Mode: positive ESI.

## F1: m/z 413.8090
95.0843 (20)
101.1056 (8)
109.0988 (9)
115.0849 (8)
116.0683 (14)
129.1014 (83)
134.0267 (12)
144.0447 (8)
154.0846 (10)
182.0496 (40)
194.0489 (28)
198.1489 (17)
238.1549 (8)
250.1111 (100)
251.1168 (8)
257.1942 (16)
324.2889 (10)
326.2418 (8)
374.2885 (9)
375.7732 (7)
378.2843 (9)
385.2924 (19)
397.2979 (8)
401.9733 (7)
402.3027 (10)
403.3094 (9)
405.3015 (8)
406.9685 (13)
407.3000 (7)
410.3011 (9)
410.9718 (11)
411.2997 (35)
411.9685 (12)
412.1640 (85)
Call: Small ions: 116.0683 C5H10NO2+, 115.0849 C5H11N2O+, 101.1056 C5H13N2+. Formula: undetermined. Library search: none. RT = 6.5 min

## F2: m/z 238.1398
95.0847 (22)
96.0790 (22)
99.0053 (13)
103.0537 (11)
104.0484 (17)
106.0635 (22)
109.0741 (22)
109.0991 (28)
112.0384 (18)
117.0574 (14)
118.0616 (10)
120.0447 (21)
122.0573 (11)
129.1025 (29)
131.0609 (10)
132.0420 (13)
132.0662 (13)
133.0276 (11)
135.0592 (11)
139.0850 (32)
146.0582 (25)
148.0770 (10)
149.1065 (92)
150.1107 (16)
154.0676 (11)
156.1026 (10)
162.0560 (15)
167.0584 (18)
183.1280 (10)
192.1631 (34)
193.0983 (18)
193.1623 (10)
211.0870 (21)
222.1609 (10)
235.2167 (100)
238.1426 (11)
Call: Precursor loses C5H7NO3 to 109.0991. Small ions: 156.1026 C8H14NO2+. Formula: undetermined. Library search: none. RT = 6.4 min

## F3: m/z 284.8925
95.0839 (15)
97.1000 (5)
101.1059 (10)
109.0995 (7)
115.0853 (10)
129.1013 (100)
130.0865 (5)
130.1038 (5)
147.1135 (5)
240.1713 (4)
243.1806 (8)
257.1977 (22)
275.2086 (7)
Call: Formula: undetermined. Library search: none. RT = 6.6 min

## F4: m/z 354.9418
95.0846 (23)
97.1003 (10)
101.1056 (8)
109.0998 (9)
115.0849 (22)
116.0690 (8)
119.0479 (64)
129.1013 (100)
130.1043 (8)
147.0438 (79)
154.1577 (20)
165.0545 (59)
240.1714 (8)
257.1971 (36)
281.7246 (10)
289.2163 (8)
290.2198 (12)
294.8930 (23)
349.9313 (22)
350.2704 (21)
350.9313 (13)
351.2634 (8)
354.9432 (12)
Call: Small ions: 154.1577 C10H20N+, 116.0690 C5H10NO2+, 115.0849 C5H11N2O+, 101.1056 C5H13N2+, 97.1003 C7H13+. Formula: undetermined. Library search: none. RT = 6.3 min

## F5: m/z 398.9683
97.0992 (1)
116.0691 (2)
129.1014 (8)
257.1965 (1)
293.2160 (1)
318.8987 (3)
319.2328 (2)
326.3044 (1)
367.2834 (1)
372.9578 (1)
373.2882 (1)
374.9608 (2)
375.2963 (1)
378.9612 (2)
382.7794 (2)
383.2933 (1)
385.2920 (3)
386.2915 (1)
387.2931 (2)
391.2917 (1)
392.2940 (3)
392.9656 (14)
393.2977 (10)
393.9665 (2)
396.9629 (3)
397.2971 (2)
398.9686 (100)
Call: Precursor loses HF to 378.9612. Small ions: 116.0691 C5H10NO2+, 97.0992 C7H13+. Formula: undetermined. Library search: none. RT = 6.5 min

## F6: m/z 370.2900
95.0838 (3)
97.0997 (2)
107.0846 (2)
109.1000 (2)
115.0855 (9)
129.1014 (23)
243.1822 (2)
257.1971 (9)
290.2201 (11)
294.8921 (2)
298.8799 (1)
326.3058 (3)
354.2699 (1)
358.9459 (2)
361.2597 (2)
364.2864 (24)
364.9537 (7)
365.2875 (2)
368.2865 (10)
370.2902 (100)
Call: Small ions: 115.0855 C5H11N2O+, 97.0997 C7H13+. Formula: undetermined. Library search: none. RT = 6.3 min

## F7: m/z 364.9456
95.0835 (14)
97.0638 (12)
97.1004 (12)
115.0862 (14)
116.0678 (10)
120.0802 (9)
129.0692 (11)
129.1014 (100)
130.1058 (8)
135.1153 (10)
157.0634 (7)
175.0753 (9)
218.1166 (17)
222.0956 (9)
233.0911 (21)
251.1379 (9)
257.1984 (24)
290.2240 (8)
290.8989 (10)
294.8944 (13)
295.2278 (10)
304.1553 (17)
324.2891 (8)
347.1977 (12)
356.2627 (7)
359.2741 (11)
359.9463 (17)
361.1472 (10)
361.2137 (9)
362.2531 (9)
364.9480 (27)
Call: Small ions: 115.0862 C5H11N2O+, 97.1004 C7H13+. Formula: undetermined. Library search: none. RT = 6.6 min

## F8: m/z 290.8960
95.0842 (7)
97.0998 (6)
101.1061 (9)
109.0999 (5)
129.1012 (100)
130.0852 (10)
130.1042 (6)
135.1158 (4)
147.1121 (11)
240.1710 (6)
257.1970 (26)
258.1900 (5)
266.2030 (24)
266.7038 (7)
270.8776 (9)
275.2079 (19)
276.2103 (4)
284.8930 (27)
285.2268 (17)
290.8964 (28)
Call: Formula: undetermined. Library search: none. RT = 6.6 min

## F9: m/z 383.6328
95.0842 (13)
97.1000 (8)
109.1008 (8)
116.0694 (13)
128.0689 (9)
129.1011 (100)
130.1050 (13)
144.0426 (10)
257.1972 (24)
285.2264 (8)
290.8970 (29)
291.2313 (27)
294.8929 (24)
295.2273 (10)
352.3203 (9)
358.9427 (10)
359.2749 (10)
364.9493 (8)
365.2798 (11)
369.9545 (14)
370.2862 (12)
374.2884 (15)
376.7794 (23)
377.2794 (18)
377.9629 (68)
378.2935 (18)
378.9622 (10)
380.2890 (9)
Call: Small ions: 116.0694 C5H10NO2+, 97.1000 C7H13+. Formula: undetermined. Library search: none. RT = 6.6 min

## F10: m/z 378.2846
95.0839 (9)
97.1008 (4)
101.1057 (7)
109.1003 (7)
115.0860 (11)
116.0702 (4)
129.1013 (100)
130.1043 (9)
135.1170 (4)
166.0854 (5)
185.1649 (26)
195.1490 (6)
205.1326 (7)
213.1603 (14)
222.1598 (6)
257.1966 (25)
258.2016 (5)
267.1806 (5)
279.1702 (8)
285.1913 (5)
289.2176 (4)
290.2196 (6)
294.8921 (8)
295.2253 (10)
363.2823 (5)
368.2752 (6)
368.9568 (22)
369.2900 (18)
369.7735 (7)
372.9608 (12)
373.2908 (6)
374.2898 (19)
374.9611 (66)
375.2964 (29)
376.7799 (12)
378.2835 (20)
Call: Small ions: 115.0860 C5H11N2O+, 101.1057 C5H13N2+. Formula: undetermined. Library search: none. RT = 6.4 min

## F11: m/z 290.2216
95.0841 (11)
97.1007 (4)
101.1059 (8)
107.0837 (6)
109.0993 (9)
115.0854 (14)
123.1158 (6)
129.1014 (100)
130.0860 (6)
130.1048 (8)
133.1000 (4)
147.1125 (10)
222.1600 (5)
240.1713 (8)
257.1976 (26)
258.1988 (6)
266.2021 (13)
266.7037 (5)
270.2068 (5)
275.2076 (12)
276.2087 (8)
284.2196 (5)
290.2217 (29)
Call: Small ions: 115.0854 C5H11N2O+, 101.1059 C5H13N2+. Formula candidates: C17H28N3O+, score 0.39. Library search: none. RT = 6.4 min

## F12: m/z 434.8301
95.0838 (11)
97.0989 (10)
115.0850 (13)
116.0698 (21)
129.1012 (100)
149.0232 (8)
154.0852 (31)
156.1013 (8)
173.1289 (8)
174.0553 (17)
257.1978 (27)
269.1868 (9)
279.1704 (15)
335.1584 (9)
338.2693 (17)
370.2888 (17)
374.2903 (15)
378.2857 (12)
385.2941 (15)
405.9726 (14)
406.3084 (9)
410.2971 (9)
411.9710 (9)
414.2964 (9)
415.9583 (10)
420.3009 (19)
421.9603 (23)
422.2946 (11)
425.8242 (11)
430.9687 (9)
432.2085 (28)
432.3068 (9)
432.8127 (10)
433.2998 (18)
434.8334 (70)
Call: Small ions: 116.0698 C5H10NO2+, 115.0850 C5H11N2O+, 97.0989 C7H13+. Formula: undetermined. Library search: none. RT = 6.4 min

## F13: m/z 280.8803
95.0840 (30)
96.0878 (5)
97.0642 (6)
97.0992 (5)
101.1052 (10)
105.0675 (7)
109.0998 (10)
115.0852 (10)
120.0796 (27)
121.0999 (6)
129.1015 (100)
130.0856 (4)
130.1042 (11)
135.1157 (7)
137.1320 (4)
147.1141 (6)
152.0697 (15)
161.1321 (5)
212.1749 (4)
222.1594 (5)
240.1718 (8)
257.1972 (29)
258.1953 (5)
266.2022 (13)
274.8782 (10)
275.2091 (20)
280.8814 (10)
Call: Formula: undetermined. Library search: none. RT = 6.5 min

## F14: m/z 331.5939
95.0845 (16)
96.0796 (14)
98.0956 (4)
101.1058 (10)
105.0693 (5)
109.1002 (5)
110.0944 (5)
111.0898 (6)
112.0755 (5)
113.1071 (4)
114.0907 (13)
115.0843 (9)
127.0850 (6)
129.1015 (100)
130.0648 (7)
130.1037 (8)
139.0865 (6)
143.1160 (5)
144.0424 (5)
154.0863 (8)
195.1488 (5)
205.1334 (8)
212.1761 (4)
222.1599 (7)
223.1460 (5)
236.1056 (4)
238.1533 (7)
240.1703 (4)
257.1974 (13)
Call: Small ions: 115.0843 C5H11N2O+, 101.1058 C5H13N2+. Formula: undetermined. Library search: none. RT = 6.4 min

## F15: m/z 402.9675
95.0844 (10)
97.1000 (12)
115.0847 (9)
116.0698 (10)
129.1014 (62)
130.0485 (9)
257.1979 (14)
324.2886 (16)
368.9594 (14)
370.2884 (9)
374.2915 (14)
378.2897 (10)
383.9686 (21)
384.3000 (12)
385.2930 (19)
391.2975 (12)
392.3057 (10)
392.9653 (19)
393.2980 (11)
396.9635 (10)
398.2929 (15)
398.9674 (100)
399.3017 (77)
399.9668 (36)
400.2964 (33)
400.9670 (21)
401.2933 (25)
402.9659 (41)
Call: Small ions: 116.0698 C5H10NO2+, 115.0847 C5H11N2O+, 97.1000 C7H13+. Formula: undetermined. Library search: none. RT = 6.5 min

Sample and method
Species: Photorhabdus or Xenorhabdus
Instrument: impact
Preparation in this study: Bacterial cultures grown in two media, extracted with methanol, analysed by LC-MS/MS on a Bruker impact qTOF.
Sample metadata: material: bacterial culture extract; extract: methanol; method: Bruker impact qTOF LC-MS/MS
Study: PhotoXeno Thai screen
Accession: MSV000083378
